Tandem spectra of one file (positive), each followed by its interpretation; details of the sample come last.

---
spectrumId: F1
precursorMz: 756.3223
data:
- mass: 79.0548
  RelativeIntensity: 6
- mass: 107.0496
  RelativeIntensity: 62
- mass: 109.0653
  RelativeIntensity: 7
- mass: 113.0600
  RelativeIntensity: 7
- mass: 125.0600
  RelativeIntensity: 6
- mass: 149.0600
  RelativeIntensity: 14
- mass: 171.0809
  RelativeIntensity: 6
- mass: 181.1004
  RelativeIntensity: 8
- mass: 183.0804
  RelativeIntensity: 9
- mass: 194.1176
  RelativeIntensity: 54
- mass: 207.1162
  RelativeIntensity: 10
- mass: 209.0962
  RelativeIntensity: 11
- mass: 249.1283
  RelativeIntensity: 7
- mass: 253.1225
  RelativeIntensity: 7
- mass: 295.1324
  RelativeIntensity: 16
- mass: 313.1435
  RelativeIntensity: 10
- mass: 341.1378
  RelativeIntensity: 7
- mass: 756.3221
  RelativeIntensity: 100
Likely formula C39H49NO14 ([M+H]+, ion C39H50NO14+). (p = 0.85). Collision energy 27.5.
Assigned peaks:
79.0548 C6H7+
107.0496 C7H7O+
109.0653 C7H9O+
113.0600 C6H9O2+
125.0600 C7H9O2+
149.0600 C9H9O2+
171.0809 C12H11O+
181.1004 C14H13+
183.0804 C13H11O+
194.1176 C11H16NO2+
207.1162 C16H15+
209.0962 C15H13O+
249.1283 C18H17O+
253.1225 C17H17O2+
295.1324 C19H19O3+
313.1435 C19H21O4+
341.1378 C20H21O5+
756.3221 precursor

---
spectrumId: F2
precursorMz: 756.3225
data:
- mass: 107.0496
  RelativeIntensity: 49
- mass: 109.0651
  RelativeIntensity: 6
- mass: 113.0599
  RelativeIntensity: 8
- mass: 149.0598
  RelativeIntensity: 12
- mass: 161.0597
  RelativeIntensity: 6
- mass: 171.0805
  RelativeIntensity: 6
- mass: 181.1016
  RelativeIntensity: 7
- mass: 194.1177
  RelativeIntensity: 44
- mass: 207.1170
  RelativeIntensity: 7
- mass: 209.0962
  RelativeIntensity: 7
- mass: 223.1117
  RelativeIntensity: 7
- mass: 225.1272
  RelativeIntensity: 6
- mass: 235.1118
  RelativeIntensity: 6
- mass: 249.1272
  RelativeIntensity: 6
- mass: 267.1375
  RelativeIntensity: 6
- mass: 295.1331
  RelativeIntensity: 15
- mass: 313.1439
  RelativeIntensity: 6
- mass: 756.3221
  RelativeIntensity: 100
Likely formula C39H49NO14 ([M+H]+, ion C39H50NO14+). (p = 0.85). Collision energy 27.5.
Assigned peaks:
107.0496 C7H7O+
109.0651 C7H9O+
113.0599 C6H9O2+
149.0598 C9H9O2+
161.0597 C10H9O2+
171.0805 C12H11O+
181.1016 C14H13+
194.1177 C11H16NO2+
207.1170 C16H15+
209.0962 C15H13O+
223.1117 C16H15O+
225.1272 C16H17O+
235.1118 C17H15O+
249.1272 C18H17O+
267.1375 C18H19O2+
295.1331 C19H19O3+
313.1439 C19H21O4+
756.3221 precursor

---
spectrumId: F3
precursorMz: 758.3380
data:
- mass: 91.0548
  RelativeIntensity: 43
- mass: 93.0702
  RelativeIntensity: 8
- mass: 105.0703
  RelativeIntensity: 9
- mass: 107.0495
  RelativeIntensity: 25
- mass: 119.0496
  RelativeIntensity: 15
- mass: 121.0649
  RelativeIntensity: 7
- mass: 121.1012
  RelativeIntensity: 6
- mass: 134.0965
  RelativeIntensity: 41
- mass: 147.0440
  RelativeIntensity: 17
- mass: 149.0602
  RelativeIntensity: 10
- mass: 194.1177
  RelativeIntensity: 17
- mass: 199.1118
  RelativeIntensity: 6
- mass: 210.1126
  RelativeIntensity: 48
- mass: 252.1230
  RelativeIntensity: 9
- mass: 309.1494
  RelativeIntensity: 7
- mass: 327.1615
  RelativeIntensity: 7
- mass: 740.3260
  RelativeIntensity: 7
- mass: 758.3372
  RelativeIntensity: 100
Tentative composition C39H52NO14+. (p = 0.84). Collision energy 27.5.
Assigned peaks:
91.0548 C7H7+
93.0702 C7H9+
105.0703 C8H9+
107.0495 C7H7O+
119.0496 C8H7O+
121.0649 C8H9O+
121.1012 C9H13+
134.0965 C9H12N+
147.0440 C9H7O2+
149.0602 C9H9O2+
194.1177 C11H16NO2+
199.1118 C14H15O+
210.1126 C11H16NO3+
252.1230 C13H18NO4+
309.1494 C20H21O3+
327.1615 C23H21NO+•
758.3372 precursor

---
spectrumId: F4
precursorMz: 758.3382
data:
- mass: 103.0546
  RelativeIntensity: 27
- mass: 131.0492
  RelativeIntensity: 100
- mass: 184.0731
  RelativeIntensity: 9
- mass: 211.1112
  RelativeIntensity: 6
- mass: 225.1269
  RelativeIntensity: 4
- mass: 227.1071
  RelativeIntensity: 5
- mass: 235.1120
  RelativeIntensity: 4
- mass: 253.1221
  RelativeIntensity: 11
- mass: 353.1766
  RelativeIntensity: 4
Likely formula C39H48O14 ([M+NH4]+, ion C39H52NO14+). (p = 0.84). Collision energy 27.5.
Assigned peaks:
103.0546 C8H7+
131.0492 C9H7O+
211.1112 C15H15O+
225.1269 C16H17O+
227.1071 C15H15O2+
235.1120 C17H15O+
253.1221 C17H17O2+

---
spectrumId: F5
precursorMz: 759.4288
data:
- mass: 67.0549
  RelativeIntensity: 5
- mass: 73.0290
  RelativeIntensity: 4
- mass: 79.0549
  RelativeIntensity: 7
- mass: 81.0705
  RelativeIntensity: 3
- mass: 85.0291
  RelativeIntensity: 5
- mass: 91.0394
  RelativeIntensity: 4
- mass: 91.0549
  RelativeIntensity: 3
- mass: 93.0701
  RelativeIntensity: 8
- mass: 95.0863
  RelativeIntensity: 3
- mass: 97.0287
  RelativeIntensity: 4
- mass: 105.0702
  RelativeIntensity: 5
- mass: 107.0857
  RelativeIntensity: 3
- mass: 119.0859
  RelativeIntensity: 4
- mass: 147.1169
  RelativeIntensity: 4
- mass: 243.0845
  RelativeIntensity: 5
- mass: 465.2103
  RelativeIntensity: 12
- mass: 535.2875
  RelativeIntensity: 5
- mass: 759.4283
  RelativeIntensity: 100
Likely formula C40H64O12 ([M+Na]+, ion C40H64NaO12+). (p = 0.74). Collision energy 27.5.
Assigned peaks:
67.0549 C5H7+
73.0290 C3H5O2+
79.0549 C6H7+
81.0705 C6H9+
85.0291 C4H5O2+
91.0394 C3H7O3+
91.0549 C7H7+
93.0701 C7H9+
95.0863 C7H11+
97.0287 C5H5O2+
105.0702 C8H9+
107.0857 C8H11+
119.0859 C9H11+
147.1169 C11H15+
243.0845 C9H16NaO6+
465.2103 C22H34NaO9+
535.2875 C27H44NaO9+
759.4283 precursor

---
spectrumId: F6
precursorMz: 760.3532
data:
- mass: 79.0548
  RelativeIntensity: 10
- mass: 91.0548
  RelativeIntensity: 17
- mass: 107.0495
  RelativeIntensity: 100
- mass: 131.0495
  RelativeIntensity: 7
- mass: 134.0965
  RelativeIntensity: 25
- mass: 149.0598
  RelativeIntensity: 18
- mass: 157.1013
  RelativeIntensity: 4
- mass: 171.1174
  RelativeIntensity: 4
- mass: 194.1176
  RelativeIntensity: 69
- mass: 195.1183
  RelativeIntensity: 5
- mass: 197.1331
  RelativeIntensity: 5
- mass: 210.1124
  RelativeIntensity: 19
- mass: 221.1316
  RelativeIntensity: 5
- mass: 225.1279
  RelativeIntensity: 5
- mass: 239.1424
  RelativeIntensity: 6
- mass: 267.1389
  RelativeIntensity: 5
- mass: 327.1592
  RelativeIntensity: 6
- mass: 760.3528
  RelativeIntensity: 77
Tentative composition C39H54NO14+. (p = 0.58). Collision energy 27.5.
Assigned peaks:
79.0548 C6H7+
91.0548 C7H7+
107.0495 C7H7O+
131.0495 C9H7O+
134.0965 C9H12N+
149.0598 C9H9O2+
157.1013 C12H13+
171.1174 C13H15+
194.1176 C11H16NO2+
197.1331 C15H17+
210.1124 C11H16NO3+
225.1279 C16H17O+
239.1424 C17H19O+
267.1389 C18H19O2+
327.1592 C20H23O4+
760.3528 precursor

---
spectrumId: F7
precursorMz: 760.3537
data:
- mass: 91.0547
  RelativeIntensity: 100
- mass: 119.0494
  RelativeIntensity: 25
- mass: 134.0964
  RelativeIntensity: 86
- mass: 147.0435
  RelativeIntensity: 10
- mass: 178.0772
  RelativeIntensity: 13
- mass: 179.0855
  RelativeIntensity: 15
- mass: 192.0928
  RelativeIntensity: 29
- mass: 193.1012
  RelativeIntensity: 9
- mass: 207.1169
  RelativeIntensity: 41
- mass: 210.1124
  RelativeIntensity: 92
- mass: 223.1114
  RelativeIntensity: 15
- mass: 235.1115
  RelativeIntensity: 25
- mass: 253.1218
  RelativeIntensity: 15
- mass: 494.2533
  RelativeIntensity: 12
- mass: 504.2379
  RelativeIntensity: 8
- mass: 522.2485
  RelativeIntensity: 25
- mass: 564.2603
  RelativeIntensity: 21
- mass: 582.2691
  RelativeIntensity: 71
Tentative composition C39H54NO14+. (p = 0.63). Collision energy 27.5.
Assigned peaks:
91.0547 C7H7+
119.0494 C8H7O+
134.0964 C9H12N+
147.0435 C9H7O2+
178.0772 C14H10+•
179.0855 C14H11+
192.0928 C15H12+•
193.1012 C15H13+
207.1169 C16H15+
210.1124 C11H16NO3+
223.1114 C16H15O+
235.1115 C17H15O+
253.1218 C17H17O2+
494.2533 C29H36NO6+
504.2379 C30H34NO6+
522.2485 C30H36NO7+
564.2603 C32H38NO8+
582.2691 C32H40NO9+

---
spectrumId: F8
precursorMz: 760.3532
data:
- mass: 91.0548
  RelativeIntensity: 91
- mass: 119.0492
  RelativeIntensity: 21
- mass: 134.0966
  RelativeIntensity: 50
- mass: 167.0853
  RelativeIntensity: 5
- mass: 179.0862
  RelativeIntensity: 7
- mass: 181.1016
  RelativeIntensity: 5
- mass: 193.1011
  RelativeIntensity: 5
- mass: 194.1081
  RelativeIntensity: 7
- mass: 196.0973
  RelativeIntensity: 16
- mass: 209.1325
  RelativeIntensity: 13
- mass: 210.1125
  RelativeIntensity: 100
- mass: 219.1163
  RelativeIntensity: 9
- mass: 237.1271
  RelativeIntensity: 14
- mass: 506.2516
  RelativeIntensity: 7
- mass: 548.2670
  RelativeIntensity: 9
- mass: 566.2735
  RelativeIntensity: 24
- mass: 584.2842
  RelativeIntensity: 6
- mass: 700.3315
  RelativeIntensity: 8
Likely formula C39H53NO14 ([M+H]+, ion C39H54NO14+). (p = 0.77). Collision energy 27.5.
Assigned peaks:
91.0548 C7H7+
119.0492 C8H7O+
134.0966 C9H12N+
167.0853 C13H11+
179.0862 C14H11+
181.1016 C14H13+
193.1011 C15H13+
196.0973 C10H14NO3+
209.1325 C16H17+
210.1125 C11H16NO3+
219.1163 C17H15+
237.1271 C17H17O+
566.2735 C29H42O11+•
584.2842 C32H42NO9+
700.3315 C37H50NO12+ (loss of C2H4O2)

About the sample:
Source given for the study: Taxus wallichiana var. chinensis
Instrument: Q Exactive
Title: Reference metabolome of Taxus wallichiana var. chinensis, several tissues, redundant spectra removed
